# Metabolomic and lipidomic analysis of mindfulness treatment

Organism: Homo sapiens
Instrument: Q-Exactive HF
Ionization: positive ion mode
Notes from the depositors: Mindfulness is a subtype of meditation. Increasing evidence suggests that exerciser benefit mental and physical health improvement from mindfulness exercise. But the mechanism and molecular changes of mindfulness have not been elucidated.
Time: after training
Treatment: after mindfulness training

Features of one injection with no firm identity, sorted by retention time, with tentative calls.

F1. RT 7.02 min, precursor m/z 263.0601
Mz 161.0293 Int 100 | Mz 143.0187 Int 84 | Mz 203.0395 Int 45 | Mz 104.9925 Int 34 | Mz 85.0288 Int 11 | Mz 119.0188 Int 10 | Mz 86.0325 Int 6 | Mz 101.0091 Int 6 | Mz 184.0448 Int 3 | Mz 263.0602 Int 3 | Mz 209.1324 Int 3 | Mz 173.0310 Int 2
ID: Losses from the precursor: C2H4O2 to 203.0395. Low-mass fragments fit 85.0288 C4H5O2+. No formula scored well. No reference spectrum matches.

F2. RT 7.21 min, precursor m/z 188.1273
Mz 188.1278 Int 100 precursor | Mz 114.0915 Int 21 C6H12NO+ (loss of C3H6O2) | Mz 171.1486 Int 15 | Mz 146.0600 Int 8 | Mz 72.0813 Int 6 C4H10N+ | Mz 58.0658 Int 5 C3H8N+ | Mz 100.0764 Int 4 C5H10NO+ (loss of C4H8O2) | Mz 144.1378 Int 4 C8H18NO+ (loss of CO2) | Mz 118.0651 Int 2 C8H8N+ (loss of CH10O3) | Mz 60.0813 Int 1 C3H10N+ | Mz 112.1117 Int 1 C7H14N+ (loss of C2H4O3) | Mz 63.8826 Int 1
ID: Ion C9H18NO3+, likely [M+H]+ of C9H17NO3; structure open. (p = 0.81).
Candidates for C9H18NO3 [M]+, with the chance of each: (4-ethyl-4-methylmorpholin-4-ium-2-yl) acetate, CC[N+]1(C)CCOC(OC(C)=O)C1: 11% | other: 89%

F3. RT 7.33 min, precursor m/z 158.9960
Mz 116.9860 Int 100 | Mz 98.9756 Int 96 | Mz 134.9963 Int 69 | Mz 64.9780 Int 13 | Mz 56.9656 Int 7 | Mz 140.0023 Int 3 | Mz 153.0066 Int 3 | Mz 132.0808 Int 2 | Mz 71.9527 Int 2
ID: Reads as inorganic or metal-containing ion. (p = 0.80)
